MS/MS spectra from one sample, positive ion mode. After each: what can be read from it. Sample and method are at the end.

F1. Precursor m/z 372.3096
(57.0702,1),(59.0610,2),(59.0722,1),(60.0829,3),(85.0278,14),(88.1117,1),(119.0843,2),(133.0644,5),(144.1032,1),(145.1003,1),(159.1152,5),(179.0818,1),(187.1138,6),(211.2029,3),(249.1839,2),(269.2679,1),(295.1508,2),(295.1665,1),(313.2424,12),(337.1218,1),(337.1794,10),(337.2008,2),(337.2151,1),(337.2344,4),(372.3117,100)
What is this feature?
Tentative composition C21H42NO4+. tR 1.0 min.

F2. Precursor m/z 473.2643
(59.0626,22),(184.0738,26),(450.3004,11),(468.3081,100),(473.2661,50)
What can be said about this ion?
Tentative composition C22H43NaO7P+. Another ion of the same compound would help confirm this. Much of the strong signal is not assigned to this ion. tR 1.1 min.

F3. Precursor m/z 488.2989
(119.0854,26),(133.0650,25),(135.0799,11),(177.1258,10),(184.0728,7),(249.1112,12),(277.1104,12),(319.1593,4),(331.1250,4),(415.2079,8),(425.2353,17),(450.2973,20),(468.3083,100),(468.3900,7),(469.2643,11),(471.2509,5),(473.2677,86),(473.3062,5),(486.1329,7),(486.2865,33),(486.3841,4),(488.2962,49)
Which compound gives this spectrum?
Tentative composition C28H42NO6+. This scan alone may not settle the call. tR 1.1 min.

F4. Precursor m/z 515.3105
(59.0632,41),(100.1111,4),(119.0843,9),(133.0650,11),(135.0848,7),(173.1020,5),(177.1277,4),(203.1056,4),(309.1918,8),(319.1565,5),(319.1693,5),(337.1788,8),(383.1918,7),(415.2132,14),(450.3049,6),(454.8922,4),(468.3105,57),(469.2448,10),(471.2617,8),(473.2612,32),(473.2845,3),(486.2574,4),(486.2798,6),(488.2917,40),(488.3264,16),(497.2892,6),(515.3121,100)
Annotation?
Mass differences fit C3H6 to 473.2612. Small ions: 173.1020 C6H13N4O2+, 100.1111 C6H14N+. No formula scored well. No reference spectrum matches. tR 1.1 min.

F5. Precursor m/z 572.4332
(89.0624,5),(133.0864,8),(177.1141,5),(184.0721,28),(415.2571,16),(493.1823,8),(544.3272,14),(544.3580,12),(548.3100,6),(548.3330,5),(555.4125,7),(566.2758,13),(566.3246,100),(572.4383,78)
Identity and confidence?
Tentative composition C28H62NO10+. This scan alone may not settle the call. Much of the strong signal is not assigned to this ion. tR 1.1 min.

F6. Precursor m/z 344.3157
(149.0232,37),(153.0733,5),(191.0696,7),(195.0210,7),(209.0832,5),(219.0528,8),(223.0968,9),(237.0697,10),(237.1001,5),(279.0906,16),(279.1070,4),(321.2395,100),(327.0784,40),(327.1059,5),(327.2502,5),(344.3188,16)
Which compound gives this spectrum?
Tentative composition C20H42NO3+. Much of the strong signal is not assigned to this ion. tR 1.1 min.

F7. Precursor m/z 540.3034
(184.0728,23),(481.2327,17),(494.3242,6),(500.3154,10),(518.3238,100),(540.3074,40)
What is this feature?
Composition C26H48NNaO7P+; not identified further. Much of the strong signal is not assigned to this ion. tR 1.1 min.

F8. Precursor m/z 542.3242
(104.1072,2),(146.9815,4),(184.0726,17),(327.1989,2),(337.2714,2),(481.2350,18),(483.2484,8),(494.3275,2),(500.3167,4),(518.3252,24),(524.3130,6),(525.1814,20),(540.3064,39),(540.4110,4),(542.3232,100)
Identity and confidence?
Tentative composition C26H50NNaO7P+. tR 1.1 min.

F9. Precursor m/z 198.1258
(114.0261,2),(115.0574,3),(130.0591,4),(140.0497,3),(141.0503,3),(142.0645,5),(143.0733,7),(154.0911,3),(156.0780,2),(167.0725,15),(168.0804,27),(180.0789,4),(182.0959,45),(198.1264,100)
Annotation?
C14H16N+; most likely C14H15N as [M+H]+. No structure assigned. tR 1.1 min.
Fragment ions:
  m/z 198.1264 C14H16N+ precursor
  m/z 182.0959 C13H12N+
  m/z 168.0804 C12H10N+
  m/z 142.0645 C10H8N+
  m/z 140.0497 C10H6N+

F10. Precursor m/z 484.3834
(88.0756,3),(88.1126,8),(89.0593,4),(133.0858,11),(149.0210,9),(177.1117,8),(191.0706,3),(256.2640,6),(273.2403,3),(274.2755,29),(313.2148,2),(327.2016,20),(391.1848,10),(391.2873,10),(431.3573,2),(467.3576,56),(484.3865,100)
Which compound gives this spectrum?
Tentative composition C24H54NO8+. This scan alone may not settle the call. tR 1.1 min.
Fragment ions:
  m/z 484.3865 C24H54NO8+ precursor
  m/z 467.3576 C24H51O8+
  m/z 327.2016 C14H31O8+
  m/z 274.2755 C16H36NO2+
  m/z 256.2640 C16H34NO+
  m/z 177.1117 C8H17O4+
  m/z 133.0858 C6H13O3+
  m/z 89.0593 C4H9O2+

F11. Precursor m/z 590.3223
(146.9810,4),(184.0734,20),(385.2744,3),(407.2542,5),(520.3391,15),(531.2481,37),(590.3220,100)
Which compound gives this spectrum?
Probably LPC 22:6, C30H50NO7P, as [M+Na]+. tR 1.2 min.
Fragment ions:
  m/z 590.3220 C30H50NNaO7P+ precursor
  m/z 531.2481 C27H41NaO7P+
  m/z 146.9810 C2H5NaO4P+

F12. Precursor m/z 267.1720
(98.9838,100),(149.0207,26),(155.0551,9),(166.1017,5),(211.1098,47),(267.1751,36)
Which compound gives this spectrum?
Likely Tributyl phosphate, CCCCOP(=O)(OCCCC)OCCCC (C12H27O4P, [M+H]+). Likely class: Organic phosphoric acids and derivatives. tR 1.2 min.
Fragment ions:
  m/z 211.1098 C8H20O4P+ (*OP(=O)(OCCCC)OCCCC)
  m/z 98.9838 H4O4P+
Structure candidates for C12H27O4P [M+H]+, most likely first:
  Tributyl phosphate, CCCCOP(=O)(OCCCC)OCCCC 0.71
  Triisobutyl phosphate, CC(C)COP(=O)(OCC(C)C)OCC(C)C 0.04
  not listed 0.25

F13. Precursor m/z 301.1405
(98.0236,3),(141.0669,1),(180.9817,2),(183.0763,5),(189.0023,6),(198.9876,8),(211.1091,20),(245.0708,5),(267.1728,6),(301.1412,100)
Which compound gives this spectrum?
Composition C16H22NaO4+; not identified further. This scan alone may not settle the call. tR 1.2 min.

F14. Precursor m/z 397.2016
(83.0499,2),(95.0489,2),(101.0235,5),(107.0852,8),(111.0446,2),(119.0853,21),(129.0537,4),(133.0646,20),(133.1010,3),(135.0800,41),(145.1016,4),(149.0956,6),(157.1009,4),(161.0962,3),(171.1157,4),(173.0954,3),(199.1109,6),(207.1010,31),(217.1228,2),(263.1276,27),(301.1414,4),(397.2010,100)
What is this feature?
Tentative composition C24H29O5+. tR 1.2 min.
Fragment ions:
  m/z 397.2010 C24H29O5+ precursor
  m/z 301.1414 C18H21O4+
  m/z 263.1276 C15H19O4+
  m/z 217.1228 C14H17O2+
  m/z 207.1010 C12H15O3+
  m/z 199.1109 C14H15O+
  m/z 173.0954 C12H13O+
  m/z 171.1157 C13H15+
  m/z 161.0962 C11H13O+
  m/z 157.1009 C12H13+
  m/z 149.0956 C10H13O+
  m/z 145.1016 C11H13+
  m/z 135.0800 C9H11O+
  m/z 133.1010 C10H13+
  m/z 133.0646 C9H9O+
  m/z 129.0537 C6H9O3+
  m/z 119.0853 C9H11+
  m/z 111.0446 C6H7O2+
  m/z 107.0852 C8H11+
  m/z 101.0235 C4H5O3+
  m/z 95.0489 C6H7O+
  m/z 83.0499 C5H7O+
Structure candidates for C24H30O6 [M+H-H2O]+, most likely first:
  Dimethyldibenzylidene sorbitol, Cc1ccc(C2OC3COC(c4ccc(C)c(C)c4)OC3C(C(O)CO)O2)cc1C 0.10
  Cc1cc(C)cc(C2OC3COC(c4cc(C)cc(C)c4)OC3C(C(O)CO)O2)c1 0.03
  not listed 0.87

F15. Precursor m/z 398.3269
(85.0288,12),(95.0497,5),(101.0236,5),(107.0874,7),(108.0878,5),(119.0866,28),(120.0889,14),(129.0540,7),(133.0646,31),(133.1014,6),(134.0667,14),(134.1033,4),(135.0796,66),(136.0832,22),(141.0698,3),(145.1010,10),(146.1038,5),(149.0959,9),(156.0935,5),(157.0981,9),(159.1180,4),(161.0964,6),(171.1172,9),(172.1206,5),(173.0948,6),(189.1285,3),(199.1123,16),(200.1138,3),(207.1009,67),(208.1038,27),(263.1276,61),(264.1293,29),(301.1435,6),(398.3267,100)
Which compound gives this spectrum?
Tentative composition C23H44NO4+. tR 1.2 min.
Fragment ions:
  m/z 398.3267 C23H44NO4+ precursor
  m/z 207.1009 C12H15O3+
  m/z 199.1123 C14H15O+
  m/z 189.1285 C13H17O+
  m/z 173.0948 C12H13O+
  m/z 171.1172 C13H15+
  m/z 161.0964 C11H13O+
  m/z 159.1180 C12H15+
  m/z 149.0959 C10H13O+
  m/z 145.1010 C11H13+
  m/z 141.0698 C11H9+
  m/z 135.0796 C9H11O+
  m/z 133.1014 C10H13+
  m/z 133.0646 C9H9O+
  m/z 129.0540 C6H9O3+
  m/z 119.0866 C9H11+
  m/z 101.0236 C4H5O3+
  m/z 95.0497 C6H7O+
  m/z 85.0288 C4H5O2+

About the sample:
Species: Mus musculus
Sample metadata: material: plasma; treatment: maternal Western high-fat diet, no BPA; time: 10 months
Study: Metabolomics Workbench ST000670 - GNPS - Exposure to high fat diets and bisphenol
